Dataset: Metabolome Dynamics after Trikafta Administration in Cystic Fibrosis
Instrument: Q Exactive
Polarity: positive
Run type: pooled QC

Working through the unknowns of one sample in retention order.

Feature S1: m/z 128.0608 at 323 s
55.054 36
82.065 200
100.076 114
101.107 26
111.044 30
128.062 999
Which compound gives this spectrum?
No formula scored well. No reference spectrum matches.

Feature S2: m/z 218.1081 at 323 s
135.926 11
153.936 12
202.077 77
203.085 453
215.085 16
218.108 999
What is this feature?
Ranked ion formulas (unconfirmed): C12H13FN3+ 0.09. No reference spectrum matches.

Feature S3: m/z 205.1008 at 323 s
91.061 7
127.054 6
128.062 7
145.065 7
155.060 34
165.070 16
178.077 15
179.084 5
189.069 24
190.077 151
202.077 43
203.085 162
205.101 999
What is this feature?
Ion formula C16H13+; adduct and structure open.

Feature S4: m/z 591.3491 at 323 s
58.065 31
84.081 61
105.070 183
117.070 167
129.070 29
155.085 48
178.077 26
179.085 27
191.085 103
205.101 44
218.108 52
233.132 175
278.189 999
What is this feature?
By mass alone: 117.070 C9H9+, 105.070 C8H9+, 84.081 C5H10N+. Ranked ion formulas (unconfirmed): C28H51N2O11+ 0.17. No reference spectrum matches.

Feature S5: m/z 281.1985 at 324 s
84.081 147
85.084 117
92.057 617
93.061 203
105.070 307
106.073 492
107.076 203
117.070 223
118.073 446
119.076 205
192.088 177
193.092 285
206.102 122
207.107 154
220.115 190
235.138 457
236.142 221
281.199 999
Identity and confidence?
By mass alone: 117.070 C9H9+, 105.070 C8H9+, 84.081 C5H10N+. No formula scored well. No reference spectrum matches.

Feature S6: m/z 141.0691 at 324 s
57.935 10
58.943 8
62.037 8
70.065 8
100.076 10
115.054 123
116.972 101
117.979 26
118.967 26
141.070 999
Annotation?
By mass alone: 115.054 C9H7+. No formula scored well. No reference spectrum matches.

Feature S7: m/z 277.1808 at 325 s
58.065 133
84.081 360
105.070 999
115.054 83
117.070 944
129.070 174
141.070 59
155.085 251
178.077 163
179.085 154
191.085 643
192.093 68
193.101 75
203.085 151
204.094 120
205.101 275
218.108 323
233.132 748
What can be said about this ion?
Losses from the precursor: C3H9N to 218.108. By mass alone: 129.070 C10H9+, 117.070 C9H9+, 115.054 C9H7+, 105.070 C8H9+, 58.065 C3H8N+. No formula scored well. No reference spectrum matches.

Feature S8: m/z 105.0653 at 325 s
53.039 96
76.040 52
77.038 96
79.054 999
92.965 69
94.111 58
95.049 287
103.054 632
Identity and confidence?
By mass alone: 76.040 C2H6NO2+. No formula scored well. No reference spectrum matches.

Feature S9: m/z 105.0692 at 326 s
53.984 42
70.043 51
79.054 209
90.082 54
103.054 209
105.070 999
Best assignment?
Ion formula C8H9+; adduct and structure open. A better scan would help confirm this.

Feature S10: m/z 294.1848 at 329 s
58.065 110 C3H8N+ dimethyliminium
91.048 67
91.063 115
91.068 51
101.060 46
105.070 614 C8H9+
115.054 65 C9H7+
117.070 430 C9H9+
129.070 74 C10H9+
155.085 118 C12H11+
178.077 76
179.086 69 C14H11+
191.085 321 C15H11+
203.085 82
205.100 116
218.108 188 C17H14+•
233.132 999 C18H17+ (C2H7NO lost)
294.185 536 C20H24NO+ (precursor)
Annotation?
[M+H]+ of C20H23NO, probably Amitriptylinoxide, C[N+](C)([O-])CCC=C1c2ccccc2CCc2ccccc21.
Ranked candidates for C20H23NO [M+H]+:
Amitriptylinoxide, C[N+](C)([O-])CCC=C1c2ccccc2CCc2ccccc21 0.78
none of these 0.22

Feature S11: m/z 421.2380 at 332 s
60.993 28
70.065 30
85.088 28
130.065 66 C9H8N+
132.081 89 C9H10N+
173.107 999 C11H13N2+
259.123 490 C18H15N2+
304.180 514 C20H22N3+
421.237 121 C28H29N4+ (precursor)
What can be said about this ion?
Likely formula C28H28N4 ([M+H]+, ion C28H29N4+).

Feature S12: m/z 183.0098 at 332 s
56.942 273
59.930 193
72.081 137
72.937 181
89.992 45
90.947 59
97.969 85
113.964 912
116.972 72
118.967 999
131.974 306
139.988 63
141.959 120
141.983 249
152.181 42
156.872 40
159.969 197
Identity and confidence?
Likely inorganic or metal-containing ion.

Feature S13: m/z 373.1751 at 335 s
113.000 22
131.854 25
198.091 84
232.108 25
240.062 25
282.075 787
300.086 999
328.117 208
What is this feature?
Losses from the precursor: C2H7N to 328.117. Ranked ion formulas (unconfirmed): C20H25N2O5+ 0.49. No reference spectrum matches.

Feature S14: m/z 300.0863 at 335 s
68.974 16
80.005 20
89.060 21
130.917 18
136.106 23
184.075 20
198.091 194 C13H12NO+
207.876 32
225.886 40
226.085 28
240.065 52 C14H10NO3+ (C2H4O2 lost)
254.079 26
258.076 29 C14H12NO4+ (C2H2O lost)
276.897 19
282.075 644 C16H12NO4+ (H2O lost)
295.235 19
300.086 999 C16H14NO5+ (precursor)
Identity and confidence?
Ion formula probably C16H14NO5+.
Ranked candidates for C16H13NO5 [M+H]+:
CC1Cc2cc3c(cc2-c2cc(=O)c(C(=O)O)cn21)OCO3 0.12
none of these 0.88

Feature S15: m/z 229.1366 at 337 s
70.065 116 C4H8N+
83.085 153 C6H11+
88.076 999 C4H10NO+
93.105 40
130.032 298 C5H8NOS+ (C6H13N lost)
164.966 56
215.950 48
229.136 291 C11H21N2OS+ (precursor)
What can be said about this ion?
[M+H]+ of C11H20N2OS, probably N-cyclohexylmorpholine-4-carbothioamide, S=C(NC1CCCCC1)N1CCOCC1. Likely class: Oxazinanes.
Ranked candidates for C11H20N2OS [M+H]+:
N-cyclohexylmorpholine-4-carbothioamide, S=C(NC1CCCCC1)N1CCOCC1 0.74
none of these 0.26

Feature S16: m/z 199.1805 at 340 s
72.044 150 C3H6NO+
74.096 999 C4H12N+
85.093 66
100.075 245 C5H10NO+ (C6H13N lost)
115.859 83
117.159 81
120.925 94
146.961 88
158.154 98 C9H20NO+ (C2H3N lost)
187.953 81
199.180 344 C11H23N2O+ (precursor)
Best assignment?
Likely formula C11H22N2O ([M+H]+, ion C11H23N2O+).
Ranked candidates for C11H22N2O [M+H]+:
3-cyclohexyl-1,1-diethylurea, CCN(CC)C(=O)NC1CCCCC1 0.18
none of these 0.82

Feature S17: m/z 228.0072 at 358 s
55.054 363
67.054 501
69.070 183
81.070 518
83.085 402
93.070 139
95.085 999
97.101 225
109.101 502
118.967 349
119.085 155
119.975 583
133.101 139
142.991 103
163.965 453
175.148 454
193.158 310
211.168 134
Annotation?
Likely inorganic or metal-containing ion. A better scan would help confirm this.

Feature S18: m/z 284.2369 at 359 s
55.054 36 C4H7+
58.065 77 C3H8N+
67.054 84 C5H7+
69.070 36 C5H9+
81.070 46 C6H9+
95.085 85 C7H11+
99.044 36
109.101 81 C8H13+
117.070 496 C9H9+
128.062 53 C10H8+•
129.070 139 C10H9+
131.085 68 C10H11+
141.070 73 C11H9+
143.085 394 C11H11+
157.101 93 C12H13+
171.116 59 C13H15+
197.132 94 C15H17+ (C5H13N lost)
284.237 999 C20H30N+ (precursor)
Which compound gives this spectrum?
Likely formula C20H29N ([M+H]+, ion C20H30N+).
Ranked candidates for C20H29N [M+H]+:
CN(C)CCC=C1c2ccccc2CCC2CCCCC12 0.28
none of these 0.72

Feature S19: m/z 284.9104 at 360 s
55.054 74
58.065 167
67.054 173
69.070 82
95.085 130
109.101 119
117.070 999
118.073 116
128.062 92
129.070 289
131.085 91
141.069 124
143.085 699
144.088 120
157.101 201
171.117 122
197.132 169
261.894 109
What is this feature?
By mass alone: 69.070 C5H9+, 67.054 C5H7+, 58.065 C3H8N+, 55.054 C4H7+. No formula scored well. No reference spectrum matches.

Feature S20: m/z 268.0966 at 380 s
65.372 11
164.386 11
184.112 284 C13H14N+ (C3O3 lost)
212.107 263 C14H14NO+ (C2O2 lost)
268.096 999 C16H14NO3+ (precursor)
Identity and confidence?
Ion formula C16H14NO3+; adduct and structure open.
Ranked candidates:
Coumarin 343, O=C(O)c1cc2cc3c4c(c2oc1=O)CCCN4CCC3 as [M+H-H2O]+ 0.30
Cc1cc(=O)oc2c1c(=O)n1c3c(cccc23)CCC1 as [M+H]+ 0.08
none of these 0.62

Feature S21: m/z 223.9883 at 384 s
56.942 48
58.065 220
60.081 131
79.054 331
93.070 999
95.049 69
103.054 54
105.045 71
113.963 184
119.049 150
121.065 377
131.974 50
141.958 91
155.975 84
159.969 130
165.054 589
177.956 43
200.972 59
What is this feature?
No formula scored well. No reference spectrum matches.

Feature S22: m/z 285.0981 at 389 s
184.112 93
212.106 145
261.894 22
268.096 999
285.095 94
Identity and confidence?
Ranked ion formulas (unconfirmed): C14H13N4O3+ 0.20. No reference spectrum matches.

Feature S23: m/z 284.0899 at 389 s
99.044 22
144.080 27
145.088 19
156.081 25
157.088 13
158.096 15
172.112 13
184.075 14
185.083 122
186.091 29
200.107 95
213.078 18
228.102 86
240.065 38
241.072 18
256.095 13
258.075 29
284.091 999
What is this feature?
Losses from the precursor: CO to 256.095. By mass alone: 172.112 C12H14N+, 158.096 C11H12N+, 156.081 C11H10N+, 144.080 C10H10N+, 99.044 C5H7O2+. No formula scored well. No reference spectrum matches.

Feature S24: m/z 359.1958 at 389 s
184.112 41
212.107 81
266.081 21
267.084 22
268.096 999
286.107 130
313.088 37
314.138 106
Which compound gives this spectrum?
Ion formula probably C20H27N2O4+. Much of the strong signal is not assigned to this ion.

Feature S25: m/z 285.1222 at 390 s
184.112 98 C13H14N+
212.107 151 C14H14NO+ (C2H3NO2 lost)
261.894 28
268.096 999 C16H14NO3+ (NH3 lost)
Best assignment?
[M+H]+ of C16H16N2O3; best candidate, uncertain: NC(=O)c1cc2cc3c4c(c2oc1=O)CCCN4CCC3. Likely class: Coumarins and derivatives.
Ranked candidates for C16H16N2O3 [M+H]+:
NC(=O)c1cc2cc3c4c(c2oc1=O)CCCN4CCC3 0.61
none of these 0.39
